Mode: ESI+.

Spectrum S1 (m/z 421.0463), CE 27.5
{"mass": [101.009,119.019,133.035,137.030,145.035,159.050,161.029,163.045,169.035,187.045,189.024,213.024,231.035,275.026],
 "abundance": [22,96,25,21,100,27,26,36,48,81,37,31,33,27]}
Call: Unassigned.

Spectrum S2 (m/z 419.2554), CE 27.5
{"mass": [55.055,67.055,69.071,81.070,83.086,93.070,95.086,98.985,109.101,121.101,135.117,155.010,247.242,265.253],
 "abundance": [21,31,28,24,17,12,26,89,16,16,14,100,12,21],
 "label": ["C4H7+","C5H7+","C5H9+","C6H9+","C6H11+","C7H9+","C7H11+","H4O4P+","C8H13+","C9H13+","C10H15+","C3H8O5P+","C18H31+","C18H33O+"]}
Call: Tentatively CPA(18:1(9Z)/0:0), CCCCCCCCC=CCCCCCCCC(=O)OCC1COP(=O)(O)O1 or a related isomer (C21H39O6P, [M+H]+). Class: Glycerophospholipids. Estimated probability 0.50.

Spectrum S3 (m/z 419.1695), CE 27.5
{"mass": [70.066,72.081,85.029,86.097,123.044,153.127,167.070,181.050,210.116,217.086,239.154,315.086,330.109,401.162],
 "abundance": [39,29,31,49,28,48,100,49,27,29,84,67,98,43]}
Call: Low-mass fragments fit 153.127 C10H17O+, 123.044 C7H7O2+, 86.097 C5H12N+, 85.029 C4H5O2+. Possible markers: 86.097 (leucine or isoleucine immonium).

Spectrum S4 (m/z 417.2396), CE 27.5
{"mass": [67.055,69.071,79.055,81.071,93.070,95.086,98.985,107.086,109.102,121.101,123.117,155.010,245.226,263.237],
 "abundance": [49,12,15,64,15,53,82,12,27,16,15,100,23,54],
 "label": ["C5H7+","C5H9+","C6H7+","C6H9+","C7H9+","C7H11+","H4O4P+","C8H11+","C8H13+","C9H13+","C9H15+","C3H8O5P+","C18H29+","C18H31O+"]}
Call: Best ion formula, uncertain: C21H38O6P+. Estimated probability 0.64.
Possible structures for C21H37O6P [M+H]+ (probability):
  CPA(18:2(9Z,12Z)/0:0), CCCCCC=CCC=CCCCCCCCC(=O)OCC1COP(=O)(O)O1, p=0.43
  other, p=0.57

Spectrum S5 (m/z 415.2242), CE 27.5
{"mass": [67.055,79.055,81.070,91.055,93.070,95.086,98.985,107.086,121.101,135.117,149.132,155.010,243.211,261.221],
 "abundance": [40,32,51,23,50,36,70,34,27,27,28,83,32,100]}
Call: Tentative formulas, best first: C21H36O6P+ (score 0.68, explains 90%); C26H32NaO3+ (score 0.10, explains 90%). Top candidate: [M+H]+ of C21H35O6P. Under C21H36O6P+: main product ions: 261.221 C18H29O+, 243.211 C18H27+, 155.010 C3H8O5P+, 149.132 C11H17+, 135.117 C10H15+, 121.101 C9H13+, 107.086 C8H11+, 98.985 H4O4P+, 95.086 C7H11+, 93.070 C7H9+, 91.055 C7H7+, 81.070 C6H9+, 79.055 C6H7+, 67.055 C5H7+.

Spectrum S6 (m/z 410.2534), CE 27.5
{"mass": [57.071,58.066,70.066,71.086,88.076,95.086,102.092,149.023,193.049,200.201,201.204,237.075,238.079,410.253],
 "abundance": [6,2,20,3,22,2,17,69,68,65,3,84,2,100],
 "label": ["C4H9+","","C4H8N+","C5H11+","C4H10NO+","","C5H12NO+","C8H5O3+","C10H9O4+","C12H26NO+","","C12H13O5+","","C22H36NO6+ (precursor)"]}
Call: Likely formula C22H35NO6 ([M+H]+, ion C22H36NO6+). Estimated probability 0.74.
Possible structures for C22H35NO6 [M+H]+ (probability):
  CCCCCCCCN(CCO)CCOC(=O)c1ccc(C(=O)OCCO)cc1 (in silico), p=0.16
  other, p=0.84

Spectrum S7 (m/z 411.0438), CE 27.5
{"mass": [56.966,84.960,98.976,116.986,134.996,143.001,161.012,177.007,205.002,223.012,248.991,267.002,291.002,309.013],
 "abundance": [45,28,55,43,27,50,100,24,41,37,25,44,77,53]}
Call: Neutral losses: C6H10O5 to 248.991.

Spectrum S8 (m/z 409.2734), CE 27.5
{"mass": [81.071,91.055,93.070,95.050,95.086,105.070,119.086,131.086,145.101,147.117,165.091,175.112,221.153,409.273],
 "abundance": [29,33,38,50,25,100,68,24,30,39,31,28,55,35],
 "label": ["C6H9+","C7H7+","C7H9+","C6H7O+","C7H11+","C8H9+","C9H11+","C10H11+","C11H13+","C11H15+","C10H13O2+","C12H15O+","C14H21O2+","C27H37O3+ (precursor)"]}
Call: Likely formula C27H36O3 ([M+H]+, ion C27H37O3+). Estimated probability 0.81.
Possible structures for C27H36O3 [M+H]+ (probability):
  Apo-10'-violaxanthal, CC(C=CC=O)=CC=CC=C(C)C=CC=C(C)C=CC12OC1(C)CC(O)CC2(C)C, p=0.23
  CC(C=CC=O)=CC=CC=C(C)C=CC=C(C)C1C=C2C(C)(C)CC(O)CC2(C)O1 (in silico), p=0.05
  CC(=O)CCCC(C)(C)C(=O)C=CC(C)=CC=CC(C)=CC=CC=C(C)C=CC=O, p=0.03
  other, p=0.69

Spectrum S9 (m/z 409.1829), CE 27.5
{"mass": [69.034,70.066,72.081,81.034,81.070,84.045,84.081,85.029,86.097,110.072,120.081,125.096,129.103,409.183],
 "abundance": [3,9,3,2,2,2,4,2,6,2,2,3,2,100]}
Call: Low-mass fragments fit 129.103 C6H13N2O+, 125.096 C8H13O+, 120.081 C8H10N+, 110.072 C5H8N3+, 86.097 C5H12N+, 85.029 C4H5O2+, 84.045 C4H6NO+, 81.070 C6H9+, 69.034 C4H5O+. Possible markers: 120.081 (phenylalanine immonium), 110.072 (histidine immonium), 86.097 (leucine or isoleucine immonium).

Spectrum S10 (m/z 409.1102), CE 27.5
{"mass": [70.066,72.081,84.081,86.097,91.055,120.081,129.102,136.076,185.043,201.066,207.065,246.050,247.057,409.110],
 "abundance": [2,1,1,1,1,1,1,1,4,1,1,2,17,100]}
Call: Neutral losses: C6H10O5 to 247.057. Low-mass fragments fit 129.102 C6H13N2O+, 120.081 C8H10N+, 86.097 C5H12N+, 84.081 C5H10N+.

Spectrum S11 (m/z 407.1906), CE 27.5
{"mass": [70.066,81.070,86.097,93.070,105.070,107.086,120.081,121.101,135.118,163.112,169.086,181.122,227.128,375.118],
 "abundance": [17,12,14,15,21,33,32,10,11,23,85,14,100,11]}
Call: Neutral losses: C6H12O6 to 227.128. Low-mass fragments fit 163.112 C11H15O+, 121.101 C9H13+, 120.081 C8H10N+, 107.086 C8H11+, 105.070 C8H9+, 93.070 C7H9+, 86.097 C5H12N+, 81.070 C6H9+. Possible markers: 120.081 (phenylalanine immonium).

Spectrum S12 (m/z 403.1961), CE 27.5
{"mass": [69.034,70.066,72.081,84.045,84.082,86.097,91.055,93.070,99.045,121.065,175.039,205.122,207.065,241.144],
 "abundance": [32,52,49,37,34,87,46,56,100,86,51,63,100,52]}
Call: Neutral losses: C6H10O5 to 241.144. Low-mass fragments fit 121.065 C8H9O+, 99.045 C5H7O2+, 93.070 C7H9+, 91.055 C7H7+, 86.097 C5H12N+, 84.045 C4H6NO+. Possible markers: 91.055 (benzyl or tropylium), 86.097 (leucine or isoleucine immonium), 84.045 (glutamate or glutamine fragment).

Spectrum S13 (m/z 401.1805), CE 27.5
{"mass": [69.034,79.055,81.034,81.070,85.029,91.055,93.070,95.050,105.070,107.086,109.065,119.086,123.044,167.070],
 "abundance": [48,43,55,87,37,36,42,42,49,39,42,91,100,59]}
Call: Low-mass fragments fit 123.044 C7H7O2+, 119.086 C9H11+, 109.065 C7H9O+, 107.086 C8H11+, 105.070 C8H9+, 95.050 C6H7O+, 93.070 C7H9+, 91.055 C7H7+, 85.029 C4H5O2+, 81.070 C6H9+, 81.034 C5H5O+, 79.055 C6H7+. Possible markers: 91.055 (benzyl or tropylium).

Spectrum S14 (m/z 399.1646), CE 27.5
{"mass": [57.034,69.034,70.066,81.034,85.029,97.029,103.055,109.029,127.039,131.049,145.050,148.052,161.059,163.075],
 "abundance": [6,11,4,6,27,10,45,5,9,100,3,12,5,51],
 "label": ["C3H5O+","C4H5O+","","C5H5O+","C4H5O2+","C5H5O2+","C8H7+","C6H5O2+","C6H7O3+","C9H7O+","","C9H8O2+•","C10H9O2+","C10H11O2+"]}
Call: Tentatively COc1cc(C=CCO)ccc1OC(CO)COC1OC(CO)C(O)C(O)C1O or a related isomer (C19H28O10, [M+H-H2O]+). Estimated probability 0.50.
Possible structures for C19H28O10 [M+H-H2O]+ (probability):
  COc1cc(C=CCO)ccc1OC(CO)COC1OC(CO)C(O)C(O)C1O, p=0.14
  COc1cc(C=CCOC(CO)COC2OC(CO)C(O)C(O)C2O)ccc1O, p=0.04
  other, p=0.82

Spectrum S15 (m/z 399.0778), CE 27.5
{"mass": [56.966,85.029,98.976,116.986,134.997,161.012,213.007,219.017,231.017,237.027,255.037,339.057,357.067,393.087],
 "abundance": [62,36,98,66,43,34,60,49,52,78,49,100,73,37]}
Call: Neutral losses: C2H2O to 357.067, C2H4O2 to 339.057. Low-mass fragments fit 85.029 C4H5O2+.

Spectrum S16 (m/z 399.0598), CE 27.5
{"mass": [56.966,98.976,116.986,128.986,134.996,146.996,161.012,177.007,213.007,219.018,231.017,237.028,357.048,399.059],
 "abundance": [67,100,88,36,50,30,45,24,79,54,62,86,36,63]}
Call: Reads as calcium adduct ion (CaC15H19O10+). Estimated probability 0.56.

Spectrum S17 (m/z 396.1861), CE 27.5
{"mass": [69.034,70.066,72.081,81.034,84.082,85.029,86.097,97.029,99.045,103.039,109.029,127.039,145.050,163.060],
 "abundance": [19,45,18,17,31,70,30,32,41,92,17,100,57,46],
 "label": ["C4H5O+","","","C5H5O+","","C4H5O2+","","C5H5O2+","C5H7O2+","C4H7O3+","C6H5O2+","C6H7O3+","C6H9O4+","C6H11O5+"]}
Call: Best ion formula, uncertain: C16H30NO10+. Estimated probability 0.80.

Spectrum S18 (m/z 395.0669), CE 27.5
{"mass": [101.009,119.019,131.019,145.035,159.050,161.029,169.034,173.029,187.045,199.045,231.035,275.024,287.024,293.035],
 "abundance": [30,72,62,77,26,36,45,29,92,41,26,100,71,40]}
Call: Tentative formulas, best first: C18H16N2NaO5S+ (score 0.24, explains 93%).

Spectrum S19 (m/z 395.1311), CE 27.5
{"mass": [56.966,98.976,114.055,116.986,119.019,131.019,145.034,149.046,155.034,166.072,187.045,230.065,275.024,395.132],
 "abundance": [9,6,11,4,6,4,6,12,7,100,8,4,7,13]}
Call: Low-mass fragments fit 166.072 C6H8N5O+, 149.046 C6H5N4O+, 114.055 C5H8NO2+.

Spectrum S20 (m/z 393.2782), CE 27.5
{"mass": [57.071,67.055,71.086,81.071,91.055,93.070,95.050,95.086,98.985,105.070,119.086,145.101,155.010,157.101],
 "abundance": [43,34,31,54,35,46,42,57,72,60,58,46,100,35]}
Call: Low-mass fragments fit 157.101 C12H13+, 145.101 C11H13+, 119.086 C9H11+, 105.070 C8H9+, 95.086 C7H11+, 95.050 C6H7O+, 93.070 C7H9+, 91.055 C7H7+, 81.071 C6H9+. Possible markers: 91.055 (benzyl or tropylium).

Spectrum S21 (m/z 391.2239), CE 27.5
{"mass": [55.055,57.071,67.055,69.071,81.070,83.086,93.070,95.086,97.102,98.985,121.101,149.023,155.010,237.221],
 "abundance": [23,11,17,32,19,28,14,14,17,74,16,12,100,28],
 "label": ["C4H7+","C4H9+","C5H7+","C5H9+","C6H9+","C6H11+","C7H9+","C7H11+","C7H13+","H4O4P+","C9H13+","C8H5O3+","C3H8O5P+","C16H29O+"]}
Call: Best ion formula, uncertain: C19H36O6P+. Estimated probability 0.56.

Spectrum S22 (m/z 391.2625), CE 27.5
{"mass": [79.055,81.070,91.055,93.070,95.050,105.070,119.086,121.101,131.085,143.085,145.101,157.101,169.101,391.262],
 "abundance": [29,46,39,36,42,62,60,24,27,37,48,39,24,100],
 "label": ["C6H7+","C6H9+","C7H7+","C7H9+","C6H7O+","C8H9+","C9H11+","C9H13+","C10H11+","C11H11+","C11H13+","C12H13+","C13H13+","C27H35O2+ (precursor)"]}
Call: Best ion formula, uncertain: C27H35O2+. Estimated probability 0.81.

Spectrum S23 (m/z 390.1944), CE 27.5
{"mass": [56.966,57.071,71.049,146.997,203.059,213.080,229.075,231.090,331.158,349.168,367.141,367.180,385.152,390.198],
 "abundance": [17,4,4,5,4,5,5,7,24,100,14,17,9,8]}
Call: Tentative formulas, best first: C18H32NO6S+ (score 0.20, explains 49%).

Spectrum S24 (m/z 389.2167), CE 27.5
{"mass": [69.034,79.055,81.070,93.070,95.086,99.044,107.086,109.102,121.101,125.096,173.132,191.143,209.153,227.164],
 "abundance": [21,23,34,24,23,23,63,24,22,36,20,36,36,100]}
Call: Neutral losses: C6H10O5 to 227.164, C6H12O6 to 209.153. Low-mass fragments fit 125.096 C8H13O+, 121.101 C9H13+, 109.102 C8H13+, 107.086 C8H11+, 99.044 C5H7O2+, 95.086 C7H11+, 93.070 C7H9+, 81.070 C6H9+.

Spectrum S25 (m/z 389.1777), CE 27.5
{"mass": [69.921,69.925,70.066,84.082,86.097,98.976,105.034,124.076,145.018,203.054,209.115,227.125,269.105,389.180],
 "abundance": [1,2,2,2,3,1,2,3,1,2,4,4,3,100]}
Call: Neutral losses: C6H10O5 to 227.125, C6H12O6 to 209.115. Low-mass fragments fit 124.076 C7H10NO+, 86.097 C5H12N+. Possible markers: 86.097 (leucine or isoleucine immonium).

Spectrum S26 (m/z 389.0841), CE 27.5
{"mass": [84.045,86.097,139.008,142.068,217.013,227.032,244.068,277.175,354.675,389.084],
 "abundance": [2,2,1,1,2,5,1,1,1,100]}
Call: Neutral losses: C6H10O5 to 227.032. Low-mass fragments fit 86.097 C5H12N+, 84.045 C4H6NO+. Possible markers: 86.097 (leucine or isoleucine immonium), 84.045 (glutamate or glutamine fragment).

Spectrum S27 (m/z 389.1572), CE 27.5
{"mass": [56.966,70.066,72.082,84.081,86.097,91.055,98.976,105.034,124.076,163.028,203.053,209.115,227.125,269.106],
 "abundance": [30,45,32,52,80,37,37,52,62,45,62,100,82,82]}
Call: Low-mass fragments fit 124.076 C7H10NO+, 86.097 C5H12N+, 84.081 C5H10N+. Possible markers: 86.097 (leucine or isoleucine immonium), 84.081 (lysine or pipecolate immonium).

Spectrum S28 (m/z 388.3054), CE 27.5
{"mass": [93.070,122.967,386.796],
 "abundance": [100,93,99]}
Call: The ion is C21H42NO5+.

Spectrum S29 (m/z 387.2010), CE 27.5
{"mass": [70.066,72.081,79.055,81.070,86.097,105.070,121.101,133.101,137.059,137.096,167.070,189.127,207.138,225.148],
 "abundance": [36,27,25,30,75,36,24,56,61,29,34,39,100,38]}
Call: Neutral losses: C6H10O5 to 225.148, C6H12O6 to 207.138. Low-mass fragments fit 137.096 C9H13O+, 133.101 C10H13+, 121.101 C9H13+, 105.070 C8H9+, 86.097 C5H12N+, 81.070 C6H9+, 72.081 C4H10N+. Possible markers: 86.097 (leucine or isoleucine immonium).

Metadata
Study organism: Opuntia dillenii
MS platform: Q Exactive
Data set: Reference metabolome of Opuntia dillenii, several tissues, redundant spectra removed
